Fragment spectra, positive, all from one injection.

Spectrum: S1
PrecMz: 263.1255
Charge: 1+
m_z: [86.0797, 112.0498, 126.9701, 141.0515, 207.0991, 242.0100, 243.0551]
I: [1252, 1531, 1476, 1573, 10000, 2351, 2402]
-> Tentative composition C13H20NaO4+. Another ion of the same compound would help confirm this. Retention 160 s.
Fragment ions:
  207.0991 C10H16NaO3+ loss of C3H4O

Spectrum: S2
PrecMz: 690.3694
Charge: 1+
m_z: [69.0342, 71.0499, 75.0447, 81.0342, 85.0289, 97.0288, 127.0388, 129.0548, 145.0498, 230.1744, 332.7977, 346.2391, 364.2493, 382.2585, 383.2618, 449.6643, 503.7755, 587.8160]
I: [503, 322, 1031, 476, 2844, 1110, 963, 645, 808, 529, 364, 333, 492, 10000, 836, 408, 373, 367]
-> By mass alone: 145.0498 C6H9O4+, 129.0548 C6H9O3+, 127.0388 C6H7O3+, 97.0288 C5H5O2+, 85.0289 C4H5O2+, 75.0447 C3H7O2+, 69.0342 C4H5O+. No confident formula. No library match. Retention 162 s.

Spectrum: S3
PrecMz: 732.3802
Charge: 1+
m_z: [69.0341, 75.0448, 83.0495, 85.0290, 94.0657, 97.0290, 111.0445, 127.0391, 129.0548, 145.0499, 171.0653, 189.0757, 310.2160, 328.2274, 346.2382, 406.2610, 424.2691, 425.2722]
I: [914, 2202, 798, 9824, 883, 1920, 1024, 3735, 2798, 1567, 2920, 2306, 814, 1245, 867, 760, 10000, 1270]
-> Tentative composition C35H58NO15+. Retention 167 s.
Fragment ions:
  69.0341 C4H5O+
  75.0448 C3H7O2+
  83.0495 C5H7O+
  85.0290 C4H5O2+
  94.0657 C6H8N+
  97.0290 C5H5O2+
  111.0445 C6H7O2+
  127.0391 C6H7O3+
  129.0548 C6H9O3+
  145.0499 C6H9O4+
  171.0653 C8H11O4+
  189.0757 C8H13O5+
  328.2274 C21H30NO2+
  346.2382 C21H32NO3+
  424.2691 C23H38NO6+

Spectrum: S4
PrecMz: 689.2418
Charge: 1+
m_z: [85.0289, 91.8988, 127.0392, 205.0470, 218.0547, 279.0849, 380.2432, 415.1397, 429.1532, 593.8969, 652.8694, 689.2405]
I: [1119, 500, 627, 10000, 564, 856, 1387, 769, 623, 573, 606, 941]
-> Tentative composition C32H42NaO15+. Retention 168 s.
Fragment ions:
  85.0289 C4H5O2+
  127.0392 C6H7O3+
  205.0470 C9H10NaO4+
  279.0849 C12H16NaO6+
  415.1397 C22H23O8+
  429.1532 C21H26NaO8+
  689.2405 precursor

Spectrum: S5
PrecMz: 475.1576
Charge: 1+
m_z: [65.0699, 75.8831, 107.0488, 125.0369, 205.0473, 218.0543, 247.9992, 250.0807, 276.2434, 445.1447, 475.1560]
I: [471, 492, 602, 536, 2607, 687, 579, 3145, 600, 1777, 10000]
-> C22H28NaO10+; most likely C22H28O10 as [M+Na]+. No structure assigned. A better scan would help confirm this. Retention 174 s.
Chance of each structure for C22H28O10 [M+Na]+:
  COc1cc(C(O)C(CO)Oc2c(OC)cc(C(=O)CCO)cc2OC)cc(OC)c1O (in silico) (0.10)
  COc1cc(C(O)C(CO)Oc2c(OC)cc(C3OC3CO)cc2OC)cc(OC)c1O (in silico) (0.03)
  something else (0.87)
Fragment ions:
  107.0488 C7H7O+
  205.0473 C9H10NaO4+
  250.0807 C11H15NaO5+•
  475.1560 precursor

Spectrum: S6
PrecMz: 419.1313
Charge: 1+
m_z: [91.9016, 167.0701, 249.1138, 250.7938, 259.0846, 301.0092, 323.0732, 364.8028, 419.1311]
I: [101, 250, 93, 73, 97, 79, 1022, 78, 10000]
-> No confident formula. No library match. Retention 177 s.

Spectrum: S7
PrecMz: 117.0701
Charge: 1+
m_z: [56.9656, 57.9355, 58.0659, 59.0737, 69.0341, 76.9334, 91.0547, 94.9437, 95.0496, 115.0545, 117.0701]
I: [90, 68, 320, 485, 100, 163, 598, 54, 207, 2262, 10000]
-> The ion is C9H9+. Retention 184 s.

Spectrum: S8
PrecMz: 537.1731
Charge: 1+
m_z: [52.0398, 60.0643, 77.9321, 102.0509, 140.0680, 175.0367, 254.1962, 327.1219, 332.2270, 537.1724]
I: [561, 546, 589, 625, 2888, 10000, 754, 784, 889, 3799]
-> C27H30NaO10+; most likely C27H30O10 as [M+Na]+. No structure assigned. Another ion of the same compound would help confirm this. Retention 185 s.
Fragment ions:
  175.0367 C8H8NaO3+
  327.1219 C17H20NaO5+
  537.1724 precursor

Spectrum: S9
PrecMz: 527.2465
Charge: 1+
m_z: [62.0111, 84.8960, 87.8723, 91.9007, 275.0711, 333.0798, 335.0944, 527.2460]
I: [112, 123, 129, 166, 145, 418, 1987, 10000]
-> C24H40NaO11+; most likely C24H40O11 as [M+Na]+. No structure assigned. Retention 187 s.

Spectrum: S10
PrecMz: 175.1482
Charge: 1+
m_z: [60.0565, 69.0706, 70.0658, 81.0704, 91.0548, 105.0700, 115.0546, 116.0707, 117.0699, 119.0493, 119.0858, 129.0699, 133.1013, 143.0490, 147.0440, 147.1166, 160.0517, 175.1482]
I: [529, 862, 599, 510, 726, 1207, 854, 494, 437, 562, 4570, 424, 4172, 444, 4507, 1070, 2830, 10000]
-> Precursor loses C2H4 to 147.1166, C3H6 to 133.1013, C4H8 to 119.0858. By mass alone: 133.1013 C10H13+, 119.0858 C9H11+, 117.0699 C9H9+, 105.0700 C8H9+, 91.0548 C7H7+, 81.0704 C6H9+, 69.0706 C5H9+. No confident formula. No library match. Retention 187 s.

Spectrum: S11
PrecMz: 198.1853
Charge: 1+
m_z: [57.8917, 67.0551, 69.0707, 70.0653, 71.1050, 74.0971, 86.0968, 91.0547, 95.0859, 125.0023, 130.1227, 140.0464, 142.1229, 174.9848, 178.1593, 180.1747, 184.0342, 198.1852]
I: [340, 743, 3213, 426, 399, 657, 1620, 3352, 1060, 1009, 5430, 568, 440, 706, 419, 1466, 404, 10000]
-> C12H24NO+; most likely C12H23NO as [M+H]+. No structure assigned. Retention 190 s.
Fragment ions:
  67.0551 C5H7+
  69.0707 C5H9+
  70.0653 C4H8N+
  74.0971 C4H12N+
  86.0968 C5H12N+
  91.0547 C7H7+
  95.0859 C7H11+
  130.1227 C7H16NO+ loss of C5H8
  142.1229 C8H16NO+ loss of C4H8
  180.1747 C12H22N+ loss of H2O
  198.1852 precursor

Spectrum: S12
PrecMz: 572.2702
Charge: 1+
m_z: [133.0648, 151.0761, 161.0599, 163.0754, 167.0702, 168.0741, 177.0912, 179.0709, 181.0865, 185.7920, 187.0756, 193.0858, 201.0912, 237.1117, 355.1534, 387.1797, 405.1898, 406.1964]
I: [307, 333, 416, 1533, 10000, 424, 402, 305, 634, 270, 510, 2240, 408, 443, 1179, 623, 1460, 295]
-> [M+NH4]+ of C27H38O12; a weak lead is Ssioriside, COc1cc(CC(CO)C(COC2OCC(O)C(O)C2O)Cc2cc(OC)c(O)c(OC)c2)cc(OC)c1O or something close to it. Likely class: Lignan glycosides. Retention 191 s.
Chance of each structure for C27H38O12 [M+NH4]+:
  Ssioriside, COc1cc(CC(CO)C(COC2OCC(O)C(O)C2O)Cc2cc(OC)c(O)c(OC)c2)cc(OC)c1O (0.68)
  something else (0.32)
Fragment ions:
  161.0599 C10H9O2+
  163.0754 C10H11O2+
  167.0702 C9H11O3+
  177.0912 C11H13O2+
  181.0865 C10H13O3+
  187.0756 C12H11O2+
  193.0858 C11H13O3+
  201.0912 C13H13O2+
  237.1117 C13H17O4+

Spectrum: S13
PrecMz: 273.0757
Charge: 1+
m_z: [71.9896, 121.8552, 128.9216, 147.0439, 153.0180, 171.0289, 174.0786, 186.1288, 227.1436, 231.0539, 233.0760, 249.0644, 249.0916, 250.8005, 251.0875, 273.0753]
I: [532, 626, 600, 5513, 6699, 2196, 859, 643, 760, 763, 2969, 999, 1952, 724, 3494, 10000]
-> [M+H]+ of C15H12O5; a weak lead is naringenin, O=C1CC(c2ccc(O)cc2)Oc2cc(O)cc(O)c21 or something close to it. Retention 195 s.
Chance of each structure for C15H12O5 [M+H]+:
  Naringenin chalcone, O=C(C=Cc1ccc(O)cc1)c1c(O)cc(O)cc1O (0.23)
  naringenin, O=C1CC(c2ccc(O)cc2)Oc2cc(O)cc(O)c21 (0.12)
  something else (0.65)
Fragment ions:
  147.0439 C9H7O2+
  153.0180 C7H5O4+
  171.0289 C7H7O5+
  273.0753 precursor

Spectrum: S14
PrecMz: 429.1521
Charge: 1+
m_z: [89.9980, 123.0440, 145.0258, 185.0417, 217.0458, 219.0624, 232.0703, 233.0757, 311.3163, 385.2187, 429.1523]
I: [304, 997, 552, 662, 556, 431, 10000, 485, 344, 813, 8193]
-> Tentatively COc1cc(C(O)C(CO)Oc2c(OC)cc(C=CCO)cc2OC)ccc1O (C21H26O8, [M+Na]+). Retention 199 s.
Chance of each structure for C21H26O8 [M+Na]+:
  COc1cc(C(O)C(CO)Oc2c(OC)cc(C=CCO)cc2OC)ccc1O (0.57)
  COc1ccc(C(O)C(CO)Oc2c(OC)cc(C=CCO)cc2OC)cc1O (0.04)
  something else (0.39)
Fragment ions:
  123.0440 C7H7O2+
  145.0258 C7H6NaO2+
  185.0417 C6H10NaO5+
  219.0624 C10H12NaO4+
  232.0703 C11H13NaO4+•
  429.1523 precursor

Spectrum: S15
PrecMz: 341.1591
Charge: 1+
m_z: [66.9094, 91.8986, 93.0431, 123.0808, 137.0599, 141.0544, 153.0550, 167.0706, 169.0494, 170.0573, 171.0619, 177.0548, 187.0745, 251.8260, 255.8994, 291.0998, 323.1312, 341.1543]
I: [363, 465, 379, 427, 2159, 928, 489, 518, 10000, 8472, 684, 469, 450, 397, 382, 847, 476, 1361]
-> Formula candidates: C17H25O7+ (score 0.67, explains 59%). Top candidate: [M+H]+ of C17H24O7. If C17H25O7+: main product ions: 177.0548 C10H9O3+, 169.0494 C8H9O4+, 167.0706 C9H11O3+, 153.0550 C8H9O3+, 141.0544 C7H9O3+, 137.0599 C8H9O2+, 123.0808 C8H11O+. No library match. Retention 202 s.

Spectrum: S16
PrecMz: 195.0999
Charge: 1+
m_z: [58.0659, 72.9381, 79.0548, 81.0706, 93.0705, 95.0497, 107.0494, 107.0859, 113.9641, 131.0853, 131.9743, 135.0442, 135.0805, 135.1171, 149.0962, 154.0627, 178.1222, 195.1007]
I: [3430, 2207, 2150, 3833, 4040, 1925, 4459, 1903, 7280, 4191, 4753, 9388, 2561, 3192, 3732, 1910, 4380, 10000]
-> Tentative composition C9H16NaO3+. The call may need more than this one scan. Retention 203 s.

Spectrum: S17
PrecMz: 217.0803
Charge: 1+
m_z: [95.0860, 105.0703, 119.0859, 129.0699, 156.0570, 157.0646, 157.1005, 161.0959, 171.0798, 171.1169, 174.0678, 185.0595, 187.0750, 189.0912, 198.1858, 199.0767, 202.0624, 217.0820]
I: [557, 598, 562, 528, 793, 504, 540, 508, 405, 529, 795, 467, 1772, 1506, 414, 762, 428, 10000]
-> By mass alone: 129.0699 C10H9+, 105.0703 C8H9+. No confident formula. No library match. Retention 206 s.

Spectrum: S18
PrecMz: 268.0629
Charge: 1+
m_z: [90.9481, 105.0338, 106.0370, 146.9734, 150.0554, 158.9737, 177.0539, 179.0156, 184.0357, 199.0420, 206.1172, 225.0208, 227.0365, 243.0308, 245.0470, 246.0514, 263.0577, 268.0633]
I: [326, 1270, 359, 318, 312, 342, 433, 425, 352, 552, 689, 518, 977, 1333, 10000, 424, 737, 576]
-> Likely iron adduct ion: FeC11H18NO3+. Retention 207 s.

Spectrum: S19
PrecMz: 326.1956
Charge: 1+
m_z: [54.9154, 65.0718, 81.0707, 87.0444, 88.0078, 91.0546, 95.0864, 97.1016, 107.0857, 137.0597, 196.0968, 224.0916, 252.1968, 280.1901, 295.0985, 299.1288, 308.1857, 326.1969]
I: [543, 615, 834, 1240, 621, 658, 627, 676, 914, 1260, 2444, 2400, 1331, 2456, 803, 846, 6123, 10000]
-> Tentative composition C17H28NO5+. Retention 208 s.
Fragment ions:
  81.0707 C6H9+
  87.0444 C4H7O2+
  91.0546 C7H7+
  95.0864 C7H11+
  97.1016 C7H13+
  107.0857 C8H11+
  137.0597 C8H9O2+
  196.0968 C10H14NO3+
  224.0916 C11H14NO4+
  252.1968 C15H26NO2+ loss of C2H2O3
  308.1857 C17H26NO4+ loss of H2O
  326.1969 precursor

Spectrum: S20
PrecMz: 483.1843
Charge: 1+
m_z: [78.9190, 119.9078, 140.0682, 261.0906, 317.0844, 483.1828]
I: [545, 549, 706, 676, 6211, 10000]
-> C21H32NaO11+; most likely C21H32O11 as [M+Na]+. No structure assigned. A better scan would help confirm this. Retention 209 s.
Chance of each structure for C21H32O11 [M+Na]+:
  C=C(C)C1CC=C(C(=O)OC2OC(COC3OCC(O)C(O)C3O)C(O)C(O)C2O)CC1 (0.13)
  CC1(C)C2CC=C(C(=O)OC3OC(COC4OCC(O)C(O)C4O)C(O)C(O)C3O)C1C2 (0.03)
  something else (0.84)
Fragment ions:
  261.0906 C18H13O2+
  317.0844 C11H18NaO9+
  483.1828 precursor

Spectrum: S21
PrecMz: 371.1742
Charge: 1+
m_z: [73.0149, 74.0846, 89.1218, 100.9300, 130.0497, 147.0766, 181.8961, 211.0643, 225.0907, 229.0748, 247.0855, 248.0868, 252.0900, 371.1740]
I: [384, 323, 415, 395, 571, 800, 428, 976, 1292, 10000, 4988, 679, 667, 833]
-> By mass alone: 147.0766 C5H11N2O3+, 130.0497 C5H8NO3+. No confident formula. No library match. Retention 210 s.

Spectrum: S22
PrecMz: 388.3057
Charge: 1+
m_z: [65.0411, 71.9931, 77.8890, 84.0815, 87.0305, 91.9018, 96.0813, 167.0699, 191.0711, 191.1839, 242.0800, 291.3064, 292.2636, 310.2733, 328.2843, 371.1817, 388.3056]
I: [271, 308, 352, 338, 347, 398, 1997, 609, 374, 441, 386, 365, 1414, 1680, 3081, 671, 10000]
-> Tentative composition C21H42NO5+. Retention 213 s.
Fragment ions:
  84.0815 C5H10N+
  96.0813 C6H10N+
  167.0699 C9H11O3+
  292.2636 C19H34NO+ loss of C2H8O4
  328.2843 C19H38NO3+ loss of C2H4O2
  388.3056 precursor

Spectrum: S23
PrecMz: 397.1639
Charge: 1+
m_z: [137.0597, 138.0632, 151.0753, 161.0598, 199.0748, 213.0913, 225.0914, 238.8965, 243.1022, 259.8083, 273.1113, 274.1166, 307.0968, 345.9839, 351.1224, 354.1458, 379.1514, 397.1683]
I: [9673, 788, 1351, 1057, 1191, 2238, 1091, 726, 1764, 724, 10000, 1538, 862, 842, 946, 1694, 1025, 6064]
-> Formula candidates: C15H29N2O8S+ (score 0.75, explains 72%). Top candidate: [M+H]+ of C15H28N2O8S. If C15H29N2O8S+: main product ions: 351.1224 C13H23N2O7S+, 307.0968 C11H19N2O6S+, 273.1113 C8H21N2O6S+, 243.1022 C7H19N2O5S+, 225.0914 C7H17N2O4S+, 161.0598 C10H9O2+, 151.0753 C9H11O2+, 137.0597 C8H9O2+. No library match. Retention 213 s.

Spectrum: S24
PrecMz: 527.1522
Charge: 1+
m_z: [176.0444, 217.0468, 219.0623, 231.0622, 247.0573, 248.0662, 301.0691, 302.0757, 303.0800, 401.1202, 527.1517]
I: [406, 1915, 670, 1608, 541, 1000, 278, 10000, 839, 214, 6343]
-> C25H28NaO11+; most likely C25H28O11 as [M+Na]+. No structure assigned. Retention 221 s.

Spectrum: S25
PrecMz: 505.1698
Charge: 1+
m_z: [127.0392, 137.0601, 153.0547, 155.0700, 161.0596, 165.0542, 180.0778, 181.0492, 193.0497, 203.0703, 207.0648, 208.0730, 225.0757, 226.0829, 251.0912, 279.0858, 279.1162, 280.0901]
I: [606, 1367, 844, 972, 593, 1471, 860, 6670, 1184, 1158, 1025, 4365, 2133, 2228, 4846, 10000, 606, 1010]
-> Tentative composition C25H29O11+. Retention 223 s.
Fragment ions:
  127.0392 C6H7O3+
  137.0601 C8H9O2+
  153.0547 C8H9O3+
  155.0700 C8H11O3+
  161.0596 C10H9O2+
  165.0542 C9H9O3+
  181.0492 C9H9O4+
  193.0497 C10H9O4+
  203.0703 C12H11O3+
  207.0648 C11H11O4+
  208.0730 C11H12O4+•
  225.0757 C11H13O5+
  251.0912 C13H15O5+

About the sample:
Mass spectrometer: Q Exactive
Run type: blank
Method: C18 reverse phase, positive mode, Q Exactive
Project: ONR Primary - Stool and Plasma
